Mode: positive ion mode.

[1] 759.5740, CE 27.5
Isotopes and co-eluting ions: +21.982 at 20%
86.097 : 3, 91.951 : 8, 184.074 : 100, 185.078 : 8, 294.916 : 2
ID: Probably PC 34:2, C42H80NO8P, as [M+H]+. The selected precursor is its M+1 isotope peak. Retention 805 s.

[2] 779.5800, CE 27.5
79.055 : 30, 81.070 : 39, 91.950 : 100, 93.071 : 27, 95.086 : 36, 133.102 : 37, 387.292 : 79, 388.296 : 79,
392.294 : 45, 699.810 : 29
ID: Ion formula probably C45H81NO7P+. Likely class: Glycerophospholipids. The selected precursor is its M+1 isotope peak. The spectrum may be mixed. Retention 805 s.

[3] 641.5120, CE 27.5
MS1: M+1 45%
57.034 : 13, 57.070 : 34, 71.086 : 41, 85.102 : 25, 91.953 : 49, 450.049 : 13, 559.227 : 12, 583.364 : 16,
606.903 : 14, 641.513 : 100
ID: Fragments with one fitting formula: 85.102 C6H13+, 71.086 C5H11+, 57.070 C4H9+, 57.034 C3H5O+. Retention 805 s.

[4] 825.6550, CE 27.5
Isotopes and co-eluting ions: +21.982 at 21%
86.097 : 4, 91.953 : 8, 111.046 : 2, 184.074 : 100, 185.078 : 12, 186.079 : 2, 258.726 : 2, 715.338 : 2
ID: Probably PC O-40:4, C48H90NO7P, as [M+H]+. The selected precursor is its M+1 isotope peak. Retention 805 s.

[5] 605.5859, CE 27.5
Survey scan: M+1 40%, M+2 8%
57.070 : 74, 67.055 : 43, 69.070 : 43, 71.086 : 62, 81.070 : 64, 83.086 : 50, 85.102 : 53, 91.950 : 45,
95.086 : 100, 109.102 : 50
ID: Ranked ion formulas (unconfirmed): C40H77O3+ (score 0.86, explains 81%). If right, neutral C40H76O3, [M+H]+. Under C40H77O3+: assigned ions: 109.102 C8H13+, 95.086 C7H11+, 85.102 C6H13+, 83.086 C6H11+, 81.070 C6H9+, 71.086 C5H11+, 69.070 C5H9+, 67.055 C5H7+, 57.070 C4H9+. Retention 807 s.

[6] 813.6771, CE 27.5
86.097 : 4, 91.954 : 3, 146.982 : 3, 184.074 : 100 <C5H15NO4P+>, 185.078 : 13, 186.078 : 3
ID: Ion formula probably C47H94N2O6P+. This scan alone may not settle the call. The spectrum may be mixed. Retention 808 s.

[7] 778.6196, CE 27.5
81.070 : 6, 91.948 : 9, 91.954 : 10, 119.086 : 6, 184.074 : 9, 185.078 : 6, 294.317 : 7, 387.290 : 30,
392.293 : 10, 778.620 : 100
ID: Probably PC 35:0, C43H86NO8P, as [M+H]+. The selected precursor is its M+2 isotope peak. The spectrum may be mixed. Retention 808 s.

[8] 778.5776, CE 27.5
81.070 : 18 <C6H9+>, 91.951 : 100, 93.070 : 15 <C7H9+>, 95.086 : 29 <C7H11+>, 119.087 : 17 <C9H11+>, 184.074 : 29 <C5H15NO4P+>, 294.316 : 16 <C20H40N+>, 387.290 : 83 <C25H39O3+>,
392.294 : 30, 657.225 : 16
ID: Ion formula probably C45H81NO7P+. Likely class: Glycerophospholipids. The spectrum may be mixed. Retention 808 s.

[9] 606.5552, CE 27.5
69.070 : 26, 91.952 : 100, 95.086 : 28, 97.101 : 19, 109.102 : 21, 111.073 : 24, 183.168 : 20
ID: Ion formula probably C39H73O4+. The selected precursor is its M+1 isotope peak. The spectrum may be mixed. Retention 808 s.

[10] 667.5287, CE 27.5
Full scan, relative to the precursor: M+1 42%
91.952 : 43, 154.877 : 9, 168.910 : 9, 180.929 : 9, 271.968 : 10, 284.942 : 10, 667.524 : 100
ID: Reads as inorganic or metal-containing ion. Retention 810 s.

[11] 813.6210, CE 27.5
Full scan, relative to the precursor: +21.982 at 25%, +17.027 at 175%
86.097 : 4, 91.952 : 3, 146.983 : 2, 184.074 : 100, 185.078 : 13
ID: Lipid PC 38:3 (C46H86NO8P, [M+H]+); chains and positions are not fixed. The selected precursor is its M+1 isotope peak. Retention 812 s.

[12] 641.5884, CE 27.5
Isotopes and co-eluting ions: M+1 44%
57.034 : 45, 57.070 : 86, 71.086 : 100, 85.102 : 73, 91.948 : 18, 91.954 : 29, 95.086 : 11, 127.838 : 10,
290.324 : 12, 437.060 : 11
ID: Ranked ion formulas (unconfirmed): C43H77O3+ (score 0.55, explains 66%). If right, neutral C43H76O3, [M+H]+. Under C43H77O3+: main product ions: 95.086 C7H11+, 85.102 C6H13+, 71.086 C5H11+, 57.070 C4H9+, 57.034 C3H5O+. Retention 812 s.

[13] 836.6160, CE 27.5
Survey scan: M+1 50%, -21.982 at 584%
81.070 : 3, 86.097 : 33 <C5H12N+>, 91.953 : 6, 95.086 : 5 <C7H11+>, 146.982 : 100 <C2H5NaO4P+>, 184.074 : 53, 631.569 : 20, 653.550 : 49,
777.545 : 10 <C43H79NaO8P+>, 836.608 : 5 <precursor>
ID: Ion formula probably C46H88NNaO8P+. Likely class: Glycerophospholipids. Retention 814 s.

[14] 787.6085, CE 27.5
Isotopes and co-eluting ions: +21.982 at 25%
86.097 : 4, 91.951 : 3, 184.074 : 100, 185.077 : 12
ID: Ion formula C44H85NO8P+; adduct and structure open. Likely class: Glycerophospholipids. The selected precursor is its M+1 isotope peak. Retention 814 s.

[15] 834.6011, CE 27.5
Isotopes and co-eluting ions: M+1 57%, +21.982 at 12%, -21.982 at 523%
86.097 : 29 <C5H12N+>, 91.951 : 43, 146.982 : 60, 184.074 : 100 <C5H15NO4P+>, 208.002 : 11, 325.111 : 13, 651.517 : 22, 651.588 : 55 <C41H80O3P+>,
652.546 : 11, 775.580 : 15
ID: Probably PC 40:6, C48H84NO8P, as [M+H]+. Retention 814 s.

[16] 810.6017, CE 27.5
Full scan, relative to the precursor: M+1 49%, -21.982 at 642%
86.097 : 33 <C5H12N+>, 91.953 : 4, 109.102 : 3, 146.982 : 98, 184.074 : 100 <C5H15NO4P+>, 467.252 : 3, 605.552 : 19 <C39H73O4+>, 627.534 : 36,
751.528 : 9 <C43H76O8P+>, 810.600 : 4 <precursor>
ID: A weak lead: PC 38:4, C46H84NO8P, [M+H]+. The call may need more than this one scan. Retention 816 s.

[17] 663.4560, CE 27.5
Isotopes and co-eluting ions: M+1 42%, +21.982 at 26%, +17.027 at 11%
82.918 : 11, 91.949 : 28, 181.201 : 11, 439.202 : 18 <C26H32O4P+>, 495.266 : 100 <C30H40O4P+>, 551.328 : 41 <C34H48O4P+>, 555.443 : 11
ID: [M+H]+ of C42H63O4P; probably Tris(2,4-di-tert-butylphenyl)phosphate, CC(C)(C)c1ccc(OP(=O)(Oc2ccc(C(C)(C)C)cc2C(C)(C)C)Oc2ccc(C(C)(C)C)cc2C(C)(C)C)c(C(C)(C)C)c1 or a near isomer. Retention 816 s.
Candidates for C42H63O4P [M+H]+, with the chance of each: Tris(2,4-di-tert-butylphenyl)phosphate, CC(C)(C)c1ccc(OP(=O)(Oc2ccc(C(C)(C)C)cc2C(C)(C)C)Oc2ccc(C(C)(C)C)cc2C(C)(C)C)c(C(C)(C)C)c1: 0.38; tris(3,5-ditert-butylphenyl) phosphate, CC(C)(C)c1cc(OP(=O)(Oc2cc(C(C)(C)C)cc(C(C)(C)C)c2)Oc2cc(C(C)(C)C)cc(C(C)(C)C)c2)cc(C(C)(C)C)c1: 0.04; something else: 0.58

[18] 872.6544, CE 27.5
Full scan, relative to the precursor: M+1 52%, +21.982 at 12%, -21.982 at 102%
86.097 : 6 <C5H12N+>, 91.953 : 7, 146.982 : 3, 184.074 : 100 <C5H15NO4P+>, 187.215 : 2, 394.675 : 2
ID: Probably PC O-44:8, C52H90NO7P, as [M+H]+. This scan alone may not settle the call. Retention 818 s.

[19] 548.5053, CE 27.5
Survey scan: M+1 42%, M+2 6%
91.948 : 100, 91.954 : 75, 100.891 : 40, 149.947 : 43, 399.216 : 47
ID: Reads as inorganic or metal-containing ion. Retention 818 s.

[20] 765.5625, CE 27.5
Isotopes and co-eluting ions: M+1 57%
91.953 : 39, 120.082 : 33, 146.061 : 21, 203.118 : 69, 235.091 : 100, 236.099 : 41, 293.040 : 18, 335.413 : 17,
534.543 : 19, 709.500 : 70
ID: Precursor loses C4H8 to 709.500. Fragments with one fitting formula: 120.082 C8H10N+. Retention 822 s.

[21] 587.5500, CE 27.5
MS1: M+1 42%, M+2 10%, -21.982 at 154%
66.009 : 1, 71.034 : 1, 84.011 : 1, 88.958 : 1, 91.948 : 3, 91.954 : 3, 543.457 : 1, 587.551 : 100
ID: Ion formula C36H72N2NaO2+; adduct and structure open. Another ion of the same compound would help confirm this. Retention 824 s.

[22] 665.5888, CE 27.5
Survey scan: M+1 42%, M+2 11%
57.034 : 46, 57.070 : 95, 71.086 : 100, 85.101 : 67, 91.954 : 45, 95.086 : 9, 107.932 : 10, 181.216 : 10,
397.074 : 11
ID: Fragments with one fitting formula: 95.086 C7H11+, 85.101 C6H13+, 71.086 C5H11+, 57.070 C4H9+, 57.034 C3H5O+. Ranked ion formulas (unconfirmed): C45H77O3+ (score 0.29, explains 70%). Retention 824 s.

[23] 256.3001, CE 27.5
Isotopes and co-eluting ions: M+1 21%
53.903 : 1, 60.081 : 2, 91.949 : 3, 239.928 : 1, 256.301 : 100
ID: Ion formula probably C17H38N+. Retention 825 s.

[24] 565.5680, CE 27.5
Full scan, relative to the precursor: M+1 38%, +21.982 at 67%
91.952 : 5, 281.296 : 27 <C18H37N2+>, 282.280 : 97 <C18H36NO+>, 299.306 : 32 <C18H39N2O+>, 309.328 : 30 <C20H41N2+>, 310.274 : 2, 310.311 : 100 <C20H40NO+>, 310.349 : 2,
327.338 : 30 <C20H43N2O+>, 565.568 : 4 <precursor>
ID: [M+H]+ of C36H72N2O2; probably N-[2-(hexadecanoylamino)ethyl]octadecanamide, CCCCCCCCCCCCCCCCCC(=O)NCCNC(=O)CCCCCCCCCCCCCCC or a near isomer. Likely class: Fatty Acyls. Retention 826 s.
Candidates for C36H72N2O2 [M+H]+, with the chance of each: N-[2-(hexadecanoylamino)ethyl]octadecanamide, CCCCCCCCCCCCCCCCCC(=O)NCCNC(=O)CCCCCCCCCCCCCCC: 0.73; something else: 0.27

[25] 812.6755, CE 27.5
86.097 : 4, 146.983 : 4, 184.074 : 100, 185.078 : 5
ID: Probably SM 42:3;O2, C47H91N2O6P, as [M+H]+. The selected precursor is its M+1 isotope peak. The spectrum may be mixed. Retention 828 s.

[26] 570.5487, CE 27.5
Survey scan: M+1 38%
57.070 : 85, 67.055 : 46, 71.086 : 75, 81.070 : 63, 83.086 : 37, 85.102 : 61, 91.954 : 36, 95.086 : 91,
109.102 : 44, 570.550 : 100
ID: Fragments with one fitting formula: 109.102 C8H13+, 95.086 C7H11+, 85.102 C6H13+, 83.086 C6H11+, 81.070 C6H9+, 71.086 C5H11+, 67.055 C5H7+, 57.070 C4H9+. Ranked ion formulas (unconfirmed): C35H72NO4+ (score 0.34, explains 81%). Retention 828 s.

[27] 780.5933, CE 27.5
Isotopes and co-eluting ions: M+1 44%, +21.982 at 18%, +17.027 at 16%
57.034 : 25 <C3H5O+>, 57.070 : 47 <C4H9+>, 71.086 : 58 <C5H11+>, 85.102 : 39 <C6H13+>, 86.097 : 9 <C5H12N+>, 91.954 : 18, 146.983 : 19, 184.074 : 100 <C5H15NO4P+>,
312.321 : 8, 639.574 : 10 <C43H75O3+>
ID: Ion formula C45H83NO7P+; adduct and structure open. Likely class: Glycerophospholipids. This scan alone may not settle the call. Retention 829 s.

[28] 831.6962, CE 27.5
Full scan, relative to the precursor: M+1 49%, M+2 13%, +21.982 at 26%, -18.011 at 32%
86.097 : 4 <C5H12N+>, 91.950 : 5, 184.074 : 100 <C5H15NO4P+>
ID: Ion formula probably C47H96N2O7P+. This scan alone may not settle the call. Retention 831 s.

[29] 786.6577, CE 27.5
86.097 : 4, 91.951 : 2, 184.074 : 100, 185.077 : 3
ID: Probably SM 40:2;O2, C45H89N2O6P, as [M+H]+. The selected precursor is its M+1 isotope peak. The spectrum may be mixed. Retention 831 s.

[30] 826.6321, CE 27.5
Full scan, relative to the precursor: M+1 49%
86.097 : 5 <C5H12N+>, 91.952 : 7, 146.982 : 2, 184.074 : 100 <C5H15NO4P+>
ID: Ion formula probably C47H89NO8P+. Retention 833 s.

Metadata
Acquired on: Thermo Q Exactive Orbitrap
Study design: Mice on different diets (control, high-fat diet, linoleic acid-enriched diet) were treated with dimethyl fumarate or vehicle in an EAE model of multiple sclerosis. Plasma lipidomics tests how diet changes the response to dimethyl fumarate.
Run type: pooled QC
Sample: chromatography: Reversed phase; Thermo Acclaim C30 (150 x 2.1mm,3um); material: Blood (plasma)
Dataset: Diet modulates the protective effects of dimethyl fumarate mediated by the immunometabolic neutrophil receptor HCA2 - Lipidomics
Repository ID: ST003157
